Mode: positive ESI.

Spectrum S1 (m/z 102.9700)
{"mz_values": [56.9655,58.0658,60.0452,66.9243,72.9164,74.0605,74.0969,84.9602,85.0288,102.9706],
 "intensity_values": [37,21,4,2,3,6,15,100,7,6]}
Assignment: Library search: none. No confident formula. Neutral losses: H2O to 84.9602, CH2O2 to 56.9655. Eluted at 346 s.

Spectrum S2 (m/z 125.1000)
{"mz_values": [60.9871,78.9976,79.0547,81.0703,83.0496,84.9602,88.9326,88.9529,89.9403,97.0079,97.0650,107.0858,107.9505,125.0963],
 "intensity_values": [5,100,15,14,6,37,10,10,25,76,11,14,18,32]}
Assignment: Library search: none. No confident formula. Eluted at 346 s.

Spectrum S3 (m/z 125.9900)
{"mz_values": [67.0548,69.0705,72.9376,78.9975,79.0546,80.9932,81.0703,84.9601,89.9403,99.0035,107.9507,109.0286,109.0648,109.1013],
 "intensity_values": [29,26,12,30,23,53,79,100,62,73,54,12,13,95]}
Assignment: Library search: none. No confident formula. Eluted at 348 s.

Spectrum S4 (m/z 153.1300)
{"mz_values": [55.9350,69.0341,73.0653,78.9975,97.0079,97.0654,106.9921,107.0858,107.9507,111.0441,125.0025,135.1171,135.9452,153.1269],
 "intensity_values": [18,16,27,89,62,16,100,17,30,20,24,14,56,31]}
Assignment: The ion is C10H17O+. Much of the strong signal is not assigned to this ion. Eluted at 353 s.

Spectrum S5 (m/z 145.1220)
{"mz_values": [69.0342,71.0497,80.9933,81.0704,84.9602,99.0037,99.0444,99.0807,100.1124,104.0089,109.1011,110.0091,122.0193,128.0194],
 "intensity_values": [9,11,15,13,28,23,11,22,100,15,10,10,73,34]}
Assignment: Likely formula C8H16O2 ([M+H]+, ion C8H17O2+). Much of the strong signal is not assigned to this ion. Eluted at 357 s.

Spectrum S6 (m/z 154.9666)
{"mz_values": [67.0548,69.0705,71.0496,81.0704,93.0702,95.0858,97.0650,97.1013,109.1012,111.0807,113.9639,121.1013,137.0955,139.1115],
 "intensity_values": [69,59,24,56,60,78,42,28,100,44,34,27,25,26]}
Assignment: Likely iron adduct ion: FeC4H5NO2+. This scan alone may not settle the call. Eluted at 357 s.

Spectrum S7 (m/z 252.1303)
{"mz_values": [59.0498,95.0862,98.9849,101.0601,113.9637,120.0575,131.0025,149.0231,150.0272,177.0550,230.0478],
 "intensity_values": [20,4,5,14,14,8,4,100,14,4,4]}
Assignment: Likely formula C14H18O4 ([M+H]+, ion C14H19O4+). Class: Benzene and substituted derivatives. What was isolated is the M+1 isotope of that ion. Eluted at 361 s.

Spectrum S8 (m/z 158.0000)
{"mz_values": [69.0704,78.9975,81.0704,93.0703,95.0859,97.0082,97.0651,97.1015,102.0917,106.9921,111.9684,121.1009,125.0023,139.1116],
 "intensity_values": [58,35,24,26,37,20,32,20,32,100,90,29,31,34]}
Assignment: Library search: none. No confident formula. Eluted at 365 s.

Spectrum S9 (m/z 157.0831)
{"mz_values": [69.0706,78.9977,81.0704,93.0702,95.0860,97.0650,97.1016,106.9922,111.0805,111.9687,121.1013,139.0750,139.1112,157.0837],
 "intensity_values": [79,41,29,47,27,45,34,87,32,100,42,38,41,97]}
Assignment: Tentative composition C6H14NaO3+. The call may need more than this one scan. Much of the strong signal is not assigned to this ion. Eluted at 368 s.

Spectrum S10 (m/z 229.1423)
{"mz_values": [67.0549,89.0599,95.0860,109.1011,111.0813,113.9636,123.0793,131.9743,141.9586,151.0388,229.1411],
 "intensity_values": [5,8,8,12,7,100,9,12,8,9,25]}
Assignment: Tentative composition C12H21O4+. Another ion of the same compound would help confirm this. Much of the strong signal is not assigned to this ion. Eluted at 368 s.

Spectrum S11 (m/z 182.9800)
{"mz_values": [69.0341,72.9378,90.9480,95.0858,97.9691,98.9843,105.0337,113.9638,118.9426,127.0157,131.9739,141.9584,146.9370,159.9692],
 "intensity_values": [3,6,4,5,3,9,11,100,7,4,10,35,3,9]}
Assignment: Likely inorganic or metal-containing ion. Eluted at 369 s.

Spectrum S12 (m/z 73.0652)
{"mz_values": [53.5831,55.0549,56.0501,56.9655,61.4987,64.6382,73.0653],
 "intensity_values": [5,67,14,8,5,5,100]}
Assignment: Likely formula C4H8O ([M+H]+, ion C4H9O+). Class: Organooxygen compounds. This scan alone may not settle the call. Eluted at 373 s.
Fragment ions: 73.0653: precursor; 55.0549: C4H7+ loss of H2O
Structure candidates for C4H8O [M+H]+, most likely first: 0.26 2-methylpropanal, CC(C)C=O; 0.14 Butanone, CCC(C)=O; 0.13 Butanal, CCCC=O; 0.47 not listed

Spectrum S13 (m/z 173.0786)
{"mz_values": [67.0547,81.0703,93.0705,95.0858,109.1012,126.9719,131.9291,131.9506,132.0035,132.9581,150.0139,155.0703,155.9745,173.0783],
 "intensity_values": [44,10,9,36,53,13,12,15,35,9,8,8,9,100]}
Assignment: Tentative composition C6H14NaO4+. The call may need more than this one scan. Eluted at 374 s.

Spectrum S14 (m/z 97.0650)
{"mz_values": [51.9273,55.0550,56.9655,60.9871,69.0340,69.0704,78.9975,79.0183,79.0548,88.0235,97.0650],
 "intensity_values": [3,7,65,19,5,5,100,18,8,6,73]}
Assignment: Tentative composition C6H9O+. Possibly formed in the source. Much of the strong signal is not assigned to this ion. Eluted at 382 s.

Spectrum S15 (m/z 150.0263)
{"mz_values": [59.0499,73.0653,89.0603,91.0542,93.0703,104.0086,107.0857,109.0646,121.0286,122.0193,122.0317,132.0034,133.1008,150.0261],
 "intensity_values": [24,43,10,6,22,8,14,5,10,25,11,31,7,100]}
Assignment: Tentative composition C8H5O3+. What was isolated is the M+1 isotope of that ion. Eluted at 385 s.

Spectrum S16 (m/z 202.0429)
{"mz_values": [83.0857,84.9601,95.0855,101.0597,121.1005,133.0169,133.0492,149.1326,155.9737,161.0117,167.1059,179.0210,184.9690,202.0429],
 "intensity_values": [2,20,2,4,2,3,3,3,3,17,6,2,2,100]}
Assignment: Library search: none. No confident formula. Eluted at 385 s.

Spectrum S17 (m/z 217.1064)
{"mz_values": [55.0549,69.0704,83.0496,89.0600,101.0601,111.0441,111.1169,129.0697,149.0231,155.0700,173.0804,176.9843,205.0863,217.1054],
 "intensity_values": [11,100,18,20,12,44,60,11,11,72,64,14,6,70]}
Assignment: Likely formula C10H16O5 ([M+H]+, ion C10H17O5+). Eluted at 386 s.
Fragment ions: 217.1054: precursor; 173.0804: C8H13O4+ loss of C2H4O; 155.0700: C8H11O3+ loss of C2H6O2; 111.1169: C8H15+; 111.0441: C6H7O2+; 101.0601: C5H9O2+; 89.0600: C4H9O2+; 83.0496: C5H7O+; 69.0704: C5H9+; 55.0549: C4H7+
Structure candidates, most likely first: 0.30 Lactone G (AA-DEG), O=C1CCCCC(=O)OCCOCCO1 as [M+H]+; 0.10 bis(2-hydroxyethyl) hexanedioate, O=C(CCCCC(=O)OCCO)OCCO as [M+H-H2O]+; 0.03 6-[2-(2-hydroxyethoxy)ethoxy]-6-oxohexanoic acid, O=C(O)CCCCC(=O)OCCOCCO as [M+H-H2O]+; 0.57 not listed

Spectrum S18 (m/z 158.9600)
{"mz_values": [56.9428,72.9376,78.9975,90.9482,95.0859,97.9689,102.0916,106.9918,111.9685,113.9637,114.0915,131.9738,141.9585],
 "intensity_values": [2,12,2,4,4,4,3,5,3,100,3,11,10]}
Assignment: Likely inorganic or metal-containing ion. Eluted at 392 s.

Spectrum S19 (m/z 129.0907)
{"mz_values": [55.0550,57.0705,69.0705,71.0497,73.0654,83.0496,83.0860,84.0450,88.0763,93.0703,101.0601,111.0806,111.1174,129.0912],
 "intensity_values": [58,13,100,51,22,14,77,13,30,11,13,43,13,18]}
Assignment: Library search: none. No confident formula. Neutral losses: H2O to 111.0806, CH2O2 to 83.0860, C2H6O to 83.0496, C2H4O2 to 69.0705. Small ions: 88.0763 C4H10NO+, 84.0450 C4H6NO+, 83.0860 C6H11+, 73.0654 C4H9O+, 71.0497 C4H7O+, 69.0705 C5H9+, 57.0705 C4H9+, 55.0550 C4H7+. Eluted at 392 s.

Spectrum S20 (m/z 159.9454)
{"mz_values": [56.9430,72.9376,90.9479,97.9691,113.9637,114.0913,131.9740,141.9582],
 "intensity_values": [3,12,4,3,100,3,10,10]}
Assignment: Likely inorganic or metal-containing ion. Eluted at 394 s.

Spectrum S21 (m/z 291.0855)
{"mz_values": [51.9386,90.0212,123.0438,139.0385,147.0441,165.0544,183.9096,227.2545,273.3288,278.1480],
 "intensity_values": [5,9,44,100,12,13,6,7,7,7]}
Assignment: [M+H]+ of C15H14O6, probably epicatechin, Oc1cc(O)c2c(c1)OC(c1ccc(O)c(O)c1)C(O)C2. Class: Flavonoids. Eluted at 395 s.
Fragment ions: 165.0544: C9H9O3+; 147.0441: C9H7O2+; 139.0385: C7H7O3+; 123.0438: C7H7O2+
Structure candidates for C15H14O6 [M+H]+, most likely first: 0.81 epicatechin, Oc1cc(O)c2c(c1)OC(c1ccc(O)c(O)c1)C(O)C2; 0.19 not listed

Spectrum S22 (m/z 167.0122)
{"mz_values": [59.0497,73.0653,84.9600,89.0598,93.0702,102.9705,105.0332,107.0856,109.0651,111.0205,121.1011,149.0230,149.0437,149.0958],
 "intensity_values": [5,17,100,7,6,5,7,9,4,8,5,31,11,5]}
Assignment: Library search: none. No confident formula. Eluted at 396 s.

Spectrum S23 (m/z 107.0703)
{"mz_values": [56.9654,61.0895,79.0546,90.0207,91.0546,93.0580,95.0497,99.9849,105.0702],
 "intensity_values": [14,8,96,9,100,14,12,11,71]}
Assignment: The ion is C4H11O3+. This scan alone may not settle the call. Much of the strong signal is not assigned to this ion. Eluted at 403 s.

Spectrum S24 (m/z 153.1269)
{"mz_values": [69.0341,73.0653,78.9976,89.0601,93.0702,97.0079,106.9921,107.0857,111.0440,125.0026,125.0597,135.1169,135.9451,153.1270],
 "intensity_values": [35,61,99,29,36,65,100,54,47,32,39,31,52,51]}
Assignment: Likely formula C10H16O ([M+H]+, ion C10H17O+). Much of the strong signal is not assigned to this ion. Eluted at 405 s.

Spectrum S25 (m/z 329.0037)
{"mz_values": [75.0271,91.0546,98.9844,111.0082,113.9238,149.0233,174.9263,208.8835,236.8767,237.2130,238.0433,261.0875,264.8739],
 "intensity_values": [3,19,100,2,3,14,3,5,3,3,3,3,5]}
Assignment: Likely inorganic or metal-containing ion. This scan alone may not settle the call. Eluted at 407 s.

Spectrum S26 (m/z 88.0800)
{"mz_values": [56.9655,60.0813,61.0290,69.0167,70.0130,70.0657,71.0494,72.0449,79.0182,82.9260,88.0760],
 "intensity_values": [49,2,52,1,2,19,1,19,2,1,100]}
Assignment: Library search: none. No confident formula. Eluted at 410 s.

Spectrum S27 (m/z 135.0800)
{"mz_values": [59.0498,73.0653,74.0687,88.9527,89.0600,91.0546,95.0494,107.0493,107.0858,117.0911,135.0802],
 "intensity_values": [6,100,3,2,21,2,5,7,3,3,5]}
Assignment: The ion is C9H11O+. Eluted at 410 s.

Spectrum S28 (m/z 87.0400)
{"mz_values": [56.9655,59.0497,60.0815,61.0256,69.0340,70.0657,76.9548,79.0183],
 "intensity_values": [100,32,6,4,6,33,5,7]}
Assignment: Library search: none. No confident formula. Eluted at 410 s.

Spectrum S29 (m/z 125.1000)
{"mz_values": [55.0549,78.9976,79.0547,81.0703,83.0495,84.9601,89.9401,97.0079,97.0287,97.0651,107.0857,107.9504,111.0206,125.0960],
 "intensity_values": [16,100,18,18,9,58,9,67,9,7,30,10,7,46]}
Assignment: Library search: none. No confident formula. Eluted at 411 s.

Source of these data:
Listed for the study as a whole: Bacteria, Fungi
Acquired on: Q Exactive Plus
Setting: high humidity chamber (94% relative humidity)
Material: building material coupon swab
Project: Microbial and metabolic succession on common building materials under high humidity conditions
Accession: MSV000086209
